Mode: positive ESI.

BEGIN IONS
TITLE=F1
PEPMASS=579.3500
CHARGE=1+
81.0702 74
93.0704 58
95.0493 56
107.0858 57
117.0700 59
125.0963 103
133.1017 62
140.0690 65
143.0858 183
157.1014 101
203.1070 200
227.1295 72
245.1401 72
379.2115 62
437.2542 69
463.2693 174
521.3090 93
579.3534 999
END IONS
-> Fragments with one fitting formula: 157.1014 C12H13+, 143.0858 C11H11+, 133.1017 C10H13+, 117.0700 C9H9+, 107.0858 C8H11+, 93.0704 C7H9+, 81.0702 C6H9+. Ranked ion formulas (unconfirmed): C32H51O9+ 0.10. Eluted at 2.9 min.

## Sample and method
Organism: Homo sapiens
Instrument: Q Exactive
Study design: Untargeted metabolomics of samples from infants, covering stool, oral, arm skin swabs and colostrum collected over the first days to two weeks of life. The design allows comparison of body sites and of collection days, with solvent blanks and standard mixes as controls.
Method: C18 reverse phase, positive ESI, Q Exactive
Material: arm skin swab
Time: day 5
Extract: ethanol-water (9:1)
